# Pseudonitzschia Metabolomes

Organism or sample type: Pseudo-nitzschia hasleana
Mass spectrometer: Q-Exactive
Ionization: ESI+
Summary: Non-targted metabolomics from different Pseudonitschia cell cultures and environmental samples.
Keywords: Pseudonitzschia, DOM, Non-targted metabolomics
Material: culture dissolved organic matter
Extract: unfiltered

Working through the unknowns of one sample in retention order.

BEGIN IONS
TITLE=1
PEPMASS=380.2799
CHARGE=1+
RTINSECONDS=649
195.123 100
89.060 91
133.086 49
91.054 13 C7H7+
117.070 12 C9H9+
93.070 12 C7H9+
177.112 12
161.096 10 C11H13O+
139.075 10 C8H11O2+
133.101 10 C10H13+
79.054 10 C6H7+
119.086 9 C9H11+
107.070 9 C4H11O3+
151.097 8 C6H15O4+
105.070 8 C8H9+
81.070 8 C6H9+
107.086 6 C8H11+
131.086 5 C10H11+
121.065 5 C8H9O+
121.101 5 C9H13+
95.086 5 C7H11+
143.086 5 C11H11+
111.081 4 C7H11O+
END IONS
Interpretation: Ion C22H38NO4+, likely [M+NH4]+ of C22H34O4; structure open. Estimated probability 0.85.

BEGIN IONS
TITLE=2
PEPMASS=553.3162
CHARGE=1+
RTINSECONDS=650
429.243 100
149.096 98 C10H13O+
489.264 89 C31H37O5+ (C2H8O2 lost)
401.248 58 C28H33O2+
307.168 51 C21H23O2+
461.270 40 C30H37O4+ (C3H8O3 lost)
121.101 37 C9H13+
387.232 34 C27H31O2+
145.101 26 C11H13+
279.174 21 C20H23O+
157.102 21 C12H13+
159.080 20 C11H11O+
521.289 20 C32H41O6+ (CH4O lost)
173.096 18 C12H13O+
265.123 17 C18H17O2+
265.159 17 C19H21O+
359.237 17 C26H31O+
223.113 17 C16H15O+
147.080 17 C10H11O+
369.223 16
119.086 16 C9H11+
195.117 15 C15H15+
447.254 15 C29H35O4+
93.070 15 C7H9+
237.127 14 C17H17O+
199.112 14 C14H15O+
135.080 14 C9H11O+
105.070 14 C8H9+
133.102 13 C10H13+
279.138 12 C19H19O2+
201.128 11 C14H17O+
123.080 11 C8H11O+
411.233 11
143.085 11 C11H11+
241.122 11 C16H17O2+
211.112 11 C15H15O+
END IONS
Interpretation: Ion C33H45O7+, likely [M+H]+ of C33H44O7; structure open. Estimated probability 0.77.

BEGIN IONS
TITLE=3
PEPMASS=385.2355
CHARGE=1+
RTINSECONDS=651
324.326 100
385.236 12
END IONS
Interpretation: Ion formula probably C22H34NaO4+. Another ion of the same compound would help confirm this. Some main peaks are unassigned, so the spectrum may be mixed.

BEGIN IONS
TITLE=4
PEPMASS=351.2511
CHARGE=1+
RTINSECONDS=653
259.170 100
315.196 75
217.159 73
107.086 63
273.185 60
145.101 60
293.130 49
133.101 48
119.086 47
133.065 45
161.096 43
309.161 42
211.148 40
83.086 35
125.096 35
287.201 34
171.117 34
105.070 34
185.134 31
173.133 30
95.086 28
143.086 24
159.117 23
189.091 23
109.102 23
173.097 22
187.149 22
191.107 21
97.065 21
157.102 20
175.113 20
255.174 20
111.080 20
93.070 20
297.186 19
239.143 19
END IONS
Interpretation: Low-mass fragments fit 145.101 C11H13+, 143.086 C11H11+, 133.101 C10H13+, 125.096 C8H13O+, 119.086 C9H11+, 111.080 C7H11O+, 109.102 C8H13+, 107.086 C8H11+, 105.070 C8H9+, 97.065 C6H9O+, 95.086 C7H11+, 93.070 C7H9+, 83.086 C6H11+.

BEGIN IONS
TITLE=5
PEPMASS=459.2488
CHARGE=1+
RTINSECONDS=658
148.998 100 C2H7NaO4P+
459.248 90 C21H41NaO7P+ (precursor)
311.258 30 C19H35O3+
95.086 7 C7H11+
121.101 7 C9H13+
81.070 6 C6H9+
135.117 6 C10H15+
109.101 6 C8H13+
83.086 5 C6H11+
75.044 5 C3H7O2+
97.101 4 C7H13+
END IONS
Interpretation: Ion C21H41NaO7P+, likely [M+Na]+ of C21H41O7P; structure open. Likely class: Glycerophospholipids. Estimated probability 0.89.
Candidates for C21H41O7P [M+Na]+, with the chance of each: CCCCCCC=CCCCCCCCC(=O)OCC(O)COP(=O)(O)OCC (in silico) 0.19 | none of these 0.81

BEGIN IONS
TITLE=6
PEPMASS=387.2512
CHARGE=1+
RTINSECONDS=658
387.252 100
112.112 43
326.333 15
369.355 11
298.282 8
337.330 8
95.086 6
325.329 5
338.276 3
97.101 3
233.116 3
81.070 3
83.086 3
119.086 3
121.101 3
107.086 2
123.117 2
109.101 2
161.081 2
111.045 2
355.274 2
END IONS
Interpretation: Low-mass fragments fit 161.081 C7H13O4+, 123.117 C9H15+, 121.101 C9H13+, 119.086 C9H11+, 112.112 C7H14N+, 109.101 C8H13+, 107.086 C8H11+, 97.101 C7H13+, 95.086 C7H11+, 83.086 C6H11+, 81.070 C6H9+.

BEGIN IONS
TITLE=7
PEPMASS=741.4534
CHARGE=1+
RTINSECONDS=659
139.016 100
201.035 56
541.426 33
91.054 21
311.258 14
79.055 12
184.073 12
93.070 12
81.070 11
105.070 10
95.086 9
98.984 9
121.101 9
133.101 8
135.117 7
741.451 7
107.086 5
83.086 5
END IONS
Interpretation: Low-mass fragments fit 135.117 C10H15+, 133.101 C10H13+, 121.101 C9H13+, 107.086 C8H11+, 105.070 C8H9+, 95.086 C7H11+, 93.070 C7H9+, 91.054 C7H7+, 81.070 C6H9+, 79.055 C6H7+.

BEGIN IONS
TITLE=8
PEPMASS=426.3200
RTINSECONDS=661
349.238 100 C21H33O4+ (C3H11NO lost)
317.211 88
261.185 80
231.159 59 C12H23O4+
135.117 29 C10H15+
163.076 22 C10H11O2+
153.128 21 C10H17O+
175.112 12 C12H15O+
149.096 9 C10H13O+
163.112 9 C11H15O+
289.216 8
97.065 6 C6H9O+
107.086 5 C8H11+
165.091 5 C10H13O2+
137.096 5 C9H13O+
93.070 4 C7H9+
END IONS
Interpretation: Ion formula probably C24H44NO5+. Estimated probability 0.65.

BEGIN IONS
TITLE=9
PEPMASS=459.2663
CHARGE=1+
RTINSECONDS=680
403.204 100 C23H32O4P+ (C4H8 lost)
291.078 56 C15H16O4P+
347.141 48 C19H24O4P+
459.266 12 C27H40O4P+ (precursor)
END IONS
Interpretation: Ion formula probably C27H40O4P+. Estimated probability 0.54.

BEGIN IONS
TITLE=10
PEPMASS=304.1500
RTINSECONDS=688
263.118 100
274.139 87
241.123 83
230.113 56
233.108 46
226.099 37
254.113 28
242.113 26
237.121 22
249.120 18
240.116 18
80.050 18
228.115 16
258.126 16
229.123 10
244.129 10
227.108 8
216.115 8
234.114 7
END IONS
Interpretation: Neutral losses: CH2O to 274.139, C2H4O2 to 244.129. Low-mass fragments fit 80.050 C5H6N+.

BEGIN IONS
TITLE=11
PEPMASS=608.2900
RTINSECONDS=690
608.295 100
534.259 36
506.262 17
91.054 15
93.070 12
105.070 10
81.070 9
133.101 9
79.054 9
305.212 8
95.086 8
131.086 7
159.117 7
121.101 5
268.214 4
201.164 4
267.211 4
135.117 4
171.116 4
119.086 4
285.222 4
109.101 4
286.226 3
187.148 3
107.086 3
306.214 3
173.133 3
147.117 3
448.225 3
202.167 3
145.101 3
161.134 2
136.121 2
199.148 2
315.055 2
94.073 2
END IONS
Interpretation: Low-mass fragments fit 173.133 C13H17+, 171.116 C13H15+, 159.117 C12H15+, 147.117 C11H15+, 145.101 C11H13+, 135.117 C10H15+, 133.101 C10H13+, 131.086 C10H11+, 121.101 C9H13+, 119.086 C9H11+, 109.101 C8H13+, 107.086 C8H11+, 105.070 C8H9+, 95.086 C7H11+, 93.070 C7H9+, 91.054 C7H7+, 81.070 C6H9+, 79.054 C6H7+.

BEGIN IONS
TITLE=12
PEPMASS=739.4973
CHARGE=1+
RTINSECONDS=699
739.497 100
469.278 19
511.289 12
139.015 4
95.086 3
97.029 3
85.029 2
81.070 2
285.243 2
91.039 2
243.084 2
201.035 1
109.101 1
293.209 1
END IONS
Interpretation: Tentative formulas, best first: C39H72NaO11+ 0.09. Low-mass fragments fit 109.101 C8H13+, 97.029 C5H5O2+, 95.086 C7H11+, 91.039 C3H7O3+, 85.029 C4H5O2+, 81.070 C6H9+.

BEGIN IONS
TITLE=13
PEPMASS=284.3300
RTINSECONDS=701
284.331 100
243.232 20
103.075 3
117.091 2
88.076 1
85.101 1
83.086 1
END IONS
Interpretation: Unknown.

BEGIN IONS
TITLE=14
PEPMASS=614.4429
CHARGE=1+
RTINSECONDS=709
614.444 100 C32H65NNaO6S+ (precursor)
596.432 47 C32H63NNaO5S+ (H2O lost)
374.234 31 C17H37NNaO4S+
280.224 22 C15H31NNaO2+
356.224 20 C17H35NNaO3S+
516.477 15 C32H63NNaO2+ (H2O4S lost)
104.962 14 H2NaO3S+
339.198 13 C17H32NaO3S+
398.235 12 C19H37NNaO4S+
578.422 9
115.087 4
89.060 4
82.027 3 C2H5NNaO+
145.988 3 C2H5NNaO3S+
254.205 2
334.321 2
315.197 2 C15H32NaO3S+
95.086 2 C7H11+
END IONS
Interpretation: Ion formula probably C32H65NNaO6S+. Estimated probability 0.54.
Candidates for C32H65NO6S [M+Na]+, with the chance of each: CC(C)CCCCCCCCCCCC(O)C(CS(=O)(=O)O)NC(=O)C(O)CCCCCCCCCCC(C)C 0.19 | none of these 0.81

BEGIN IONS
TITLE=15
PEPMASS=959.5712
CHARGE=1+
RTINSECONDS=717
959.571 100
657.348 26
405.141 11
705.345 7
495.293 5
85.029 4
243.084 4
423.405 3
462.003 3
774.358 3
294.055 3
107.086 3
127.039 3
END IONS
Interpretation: Low-mass fragments fit 127.039 C6H7O3+, 85.029 C4H5O2+.

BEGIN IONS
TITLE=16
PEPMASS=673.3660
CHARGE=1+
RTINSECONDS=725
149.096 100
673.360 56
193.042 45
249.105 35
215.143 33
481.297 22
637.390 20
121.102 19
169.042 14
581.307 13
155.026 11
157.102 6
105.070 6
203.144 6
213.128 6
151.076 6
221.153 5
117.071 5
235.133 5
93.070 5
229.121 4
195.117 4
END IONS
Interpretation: Neutral losses: HCl to 637.390. Low-mass fragments fit 157.102 C12H13+, 151.076 C9H11O2+, 149.096 C10H13O+, 121.102 C9H13+, 105.070 C8H9+.
